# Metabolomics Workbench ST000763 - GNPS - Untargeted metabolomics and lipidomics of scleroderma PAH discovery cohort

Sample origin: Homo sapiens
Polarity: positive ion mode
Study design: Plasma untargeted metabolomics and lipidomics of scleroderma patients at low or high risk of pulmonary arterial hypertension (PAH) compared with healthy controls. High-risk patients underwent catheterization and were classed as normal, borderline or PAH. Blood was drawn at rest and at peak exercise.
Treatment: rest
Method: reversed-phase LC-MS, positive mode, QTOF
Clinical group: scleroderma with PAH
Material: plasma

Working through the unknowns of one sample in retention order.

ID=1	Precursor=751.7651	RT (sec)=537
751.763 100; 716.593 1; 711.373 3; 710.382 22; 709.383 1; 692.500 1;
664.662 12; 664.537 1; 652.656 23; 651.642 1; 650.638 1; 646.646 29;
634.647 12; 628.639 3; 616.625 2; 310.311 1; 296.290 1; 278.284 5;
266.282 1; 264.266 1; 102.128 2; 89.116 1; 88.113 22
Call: Tentative formulas, best first: C48H99N2O3+ (55% of fragment height). Low-mass fragments fit 102.128 C6H16N+, 88.113 C5H14N+.

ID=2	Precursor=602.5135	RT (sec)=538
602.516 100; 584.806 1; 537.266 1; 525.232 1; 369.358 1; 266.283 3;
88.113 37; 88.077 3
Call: Tentative formulas, best first: C38H68NO4+ (53% of fragment height). Low-mass fragments fit 88.113 C5H14N+.

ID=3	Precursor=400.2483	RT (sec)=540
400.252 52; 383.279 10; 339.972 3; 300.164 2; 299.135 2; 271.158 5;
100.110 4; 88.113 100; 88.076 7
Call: Low-mass fragments fit 88.113 C5H14N+, 88.076 C4H10NO+.

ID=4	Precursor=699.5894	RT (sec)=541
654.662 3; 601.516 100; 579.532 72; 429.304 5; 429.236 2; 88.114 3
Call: Best ion formula, uncertain: C43H80NaO5+.

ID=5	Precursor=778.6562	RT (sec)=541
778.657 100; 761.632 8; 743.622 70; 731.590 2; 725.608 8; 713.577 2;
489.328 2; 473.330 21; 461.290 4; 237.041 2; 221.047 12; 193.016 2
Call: Losses from the precursor: NH3 to 761.632, H2O + NH3 to 743.622.

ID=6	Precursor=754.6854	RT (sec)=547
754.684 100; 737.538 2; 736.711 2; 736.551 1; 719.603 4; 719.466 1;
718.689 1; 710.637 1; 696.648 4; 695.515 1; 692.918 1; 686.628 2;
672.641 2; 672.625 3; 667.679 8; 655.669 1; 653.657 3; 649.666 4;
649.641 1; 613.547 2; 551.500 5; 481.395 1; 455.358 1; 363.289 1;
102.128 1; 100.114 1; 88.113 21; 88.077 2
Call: Low-mass fragments fit 102.128 C6H16N+, 88.113 C5H14N+, 88.077 C4H10NO+.

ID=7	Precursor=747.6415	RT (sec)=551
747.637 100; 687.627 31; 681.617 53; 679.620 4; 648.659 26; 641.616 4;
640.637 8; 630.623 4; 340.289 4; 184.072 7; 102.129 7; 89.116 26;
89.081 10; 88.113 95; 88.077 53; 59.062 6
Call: Best ion formula, uncertain: C49H83N2O3+. This ion alone may not settle the call. (p = 0.51).
Peak assignments: 747.637 C49H83N2O3+ (precursor); 681.617 C46H81O3+; 679.620 C45H79N2O2+; 102.129 C6H16N+; 88.113 C5H14N+; 88.077 C4H10NO+

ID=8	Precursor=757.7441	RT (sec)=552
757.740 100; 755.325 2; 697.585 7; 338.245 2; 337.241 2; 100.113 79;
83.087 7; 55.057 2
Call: Low-mass fragments fit 100.113 C6H14N+, 83.087 C6H11+.

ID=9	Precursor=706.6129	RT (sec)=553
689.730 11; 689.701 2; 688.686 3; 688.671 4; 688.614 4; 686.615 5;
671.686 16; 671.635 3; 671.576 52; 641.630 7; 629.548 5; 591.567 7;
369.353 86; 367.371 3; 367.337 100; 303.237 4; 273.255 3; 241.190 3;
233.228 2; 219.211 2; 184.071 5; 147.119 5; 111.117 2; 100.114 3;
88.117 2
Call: [M+NH4]+ of CE 20:4;O, C47H76O3. This scan alone may not settle the call. (p = 0.92).
Peak assignments: 671.576 C47H75O2+; 369.353 C27H45+; 367.337 C27H43+

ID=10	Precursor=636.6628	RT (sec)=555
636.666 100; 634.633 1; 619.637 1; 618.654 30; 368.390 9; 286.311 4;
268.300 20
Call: [M+H]+ of C42H85NO2; a weak lead is N-[(2S,3R)-3-hydroxyoctadecan-2-yl]tetracosanamide, CCCCCCCCCCCCCCCCCCCCCCCC(=O)NC(C)C(O)CCCCCCCCCCCCCCC or something close to it. (p = 0.53).
Ranked candidates for C42H85NO2 [M+H]+: N-[(2S,3R)-3-hydroxyoctadecan-2-yl]tetracosanamide, CCCCCCCCCCCCCCCCCCCCCCCC(=O)NC(C)C(O)CCCCCCCCCCCCCCC 0.53; N-(1-hydroxyoctadecan-2-yl)tetracosanamide, CCCCCCCCCCCCCCCCCCCCCCCC(=O)NC(CO)CCCCCCCCCCCCCCCC 0.05; none of these 0.42
Peak assignments: 636.666 C42H86NO2+ (precursor); 618.654 C42H84NO+; 368.390 C24H50NO+; 286.311 C18H40NO+; 268.300 C18H38N+

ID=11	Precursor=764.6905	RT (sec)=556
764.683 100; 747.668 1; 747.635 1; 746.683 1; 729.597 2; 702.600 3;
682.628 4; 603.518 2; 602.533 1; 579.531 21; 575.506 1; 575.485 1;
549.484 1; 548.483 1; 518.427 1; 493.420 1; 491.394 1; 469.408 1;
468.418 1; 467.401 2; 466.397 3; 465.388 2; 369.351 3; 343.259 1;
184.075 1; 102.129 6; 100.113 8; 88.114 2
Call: Low-mass fragments fit 102.129 C6H16N+, 100.113 C6H14N+.

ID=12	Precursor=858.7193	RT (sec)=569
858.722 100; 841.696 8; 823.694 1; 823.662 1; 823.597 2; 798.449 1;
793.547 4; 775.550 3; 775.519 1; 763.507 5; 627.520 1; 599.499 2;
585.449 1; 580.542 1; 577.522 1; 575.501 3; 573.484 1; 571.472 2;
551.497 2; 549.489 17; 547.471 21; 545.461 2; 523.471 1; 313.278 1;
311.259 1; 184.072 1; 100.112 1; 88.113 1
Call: Best ion formula, uncertain: C53H96NO7+.
Peak assignments: 858.722 C53H96NO7+ (precursor); 841.696 C53H93O7+; 585.449 C37H61O5+; 577.522 C37H69O4+; 575.501 C37H67O4+; 573.484 C37H65O4+; 571.472 C37H63O4+; 549.489 C35H65O4+; 547.471 C35H63O4+; 545.461 C35H61O4+; 523.471 C33H63O4+

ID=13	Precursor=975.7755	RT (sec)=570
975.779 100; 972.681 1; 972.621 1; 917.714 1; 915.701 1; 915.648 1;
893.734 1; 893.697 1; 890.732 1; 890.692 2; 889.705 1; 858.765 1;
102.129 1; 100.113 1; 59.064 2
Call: Best ion formula, uncertain: C61H103N2O7+. This ion alone may not settle the call. (p = 0.83).
Peak assignments: 975.779 C61H103N2O7+ (precursor); 915.701 C59H95O7+; 890.732 C57H96NO6+; 890.692 C56H92NO7+; 858.765 C58H100NO3+; 102.129 C6H16N+; 100.113 C6H14N+

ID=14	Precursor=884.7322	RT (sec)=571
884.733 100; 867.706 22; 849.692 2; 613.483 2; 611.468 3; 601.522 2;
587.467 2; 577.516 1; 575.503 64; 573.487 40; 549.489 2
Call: Best ion formula, uncertain: C55H98NO7+.
Peak assignments: 884.733 C55H98NO7+ (precursor); 867.706 C55H95O7+; 611.468 C39H63O5+; 575.503 C37H67O4+; 573.487 C37H65O4+

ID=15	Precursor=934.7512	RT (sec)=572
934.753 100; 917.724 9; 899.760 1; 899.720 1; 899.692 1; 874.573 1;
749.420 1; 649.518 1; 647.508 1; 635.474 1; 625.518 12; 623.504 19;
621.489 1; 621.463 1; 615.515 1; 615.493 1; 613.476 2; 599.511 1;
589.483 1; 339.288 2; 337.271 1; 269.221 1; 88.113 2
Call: Likely formula C59H96O7 ([M+NH4]+, ion C59H100NO7+). (p = 0.89).
Peak assignments: 934.753 C59H100NO7+ (precursor); 917.724 C59H97O7+; 649.518 C43H69O4+; 647.508 C43H67O4+; 625.518 C41H69O4+; 623.504 C41H67O4+; 621.489 C41H65O4+; 589.483 C37H65O5+; 339.288 C21H39O3+

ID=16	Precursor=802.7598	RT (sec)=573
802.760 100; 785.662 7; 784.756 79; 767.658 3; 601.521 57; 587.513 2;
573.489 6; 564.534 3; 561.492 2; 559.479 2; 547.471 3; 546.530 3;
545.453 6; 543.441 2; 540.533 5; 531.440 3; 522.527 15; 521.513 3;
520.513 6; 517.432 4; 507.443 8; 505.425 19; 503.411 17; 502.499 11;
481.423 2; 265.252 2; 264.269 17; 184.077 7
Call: Likely formula C52H99NO4 ([M+H]+, ion C52H100NO4+). This scan alone may not settle the call. (p = 0.70).
Ranked candidates for C52H99NO4 [M+H]+: CCCCCCCCC=CCCCCCCCC(=O)OCC(NC(=O)CCCCCCCCCCCCCCC)C(O)C=CCCCCCCCCCCCCC 0.23; CCCCCCCCC=CCCCCCCCC(=O)NC(COC(=O)CCCCCCCCCCCCCCC)C(O)C=CCCCCCCCCCCCCC 0.04; none of these 0.73
Peak assignments: 802.760 C52H100NO4+ (precursor); 784.756 C52H98NO3+; 564.534 C36H70NO3+; 540.533 C34H70NO3+; 522.527 C34H68NO2+; 520.513 C34H66NO2+; 507.443 C32H59O4+; 505.425 C32H57O4+; 502.499 C34H64NO+; 264.269 C18H34N+

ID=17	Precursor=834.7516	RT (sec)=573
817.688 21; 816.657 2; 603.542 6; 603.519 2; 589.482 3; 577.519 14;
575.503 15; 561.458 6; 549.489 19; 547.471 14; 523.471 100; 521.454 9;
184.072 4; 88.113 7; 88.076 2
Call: Best ion formula, uncertain: C52H100NO6+. (p = 0.63).
Peak assignments: 577.519 C37H69O4+; 575.503 C37H67O4+; 549.489 C35H65O4+; 547.471 C35H63O4+; 523.471 C33H63O4+; 521.454 C33H61O4+

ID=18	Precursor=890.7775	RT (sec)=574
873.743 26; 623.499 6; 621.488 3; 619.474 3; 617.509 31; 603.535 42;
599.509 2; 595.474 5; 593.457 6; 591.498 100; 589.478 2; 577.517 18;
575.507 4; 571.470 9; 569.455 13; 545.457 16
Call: Best ion formula, uncertain: C55H104NO7+.
Peak assignments: 603.535 C39H71O4+; 591.498 C37H67O5+; 577.517 C37H69O4+; 575.507 C37H67O4+; 545.457 C35H61O4+

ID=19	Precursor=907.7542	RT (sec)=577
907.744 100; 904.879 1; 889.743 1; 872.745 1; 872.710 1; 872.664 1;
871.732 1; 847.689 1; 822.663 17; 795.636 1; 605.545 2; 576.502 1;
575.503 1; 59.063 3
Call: Best ion formula, uncertain: C57H99N2O6+. This ion alone may not settle the call. (p = 0.54).
Peak assignments: 907.744 C57H99N2O6+ (precursor); 872.710 C57H94NO5+; 871.732 C57H95N2O4+; 822.663 C52H88NO6+
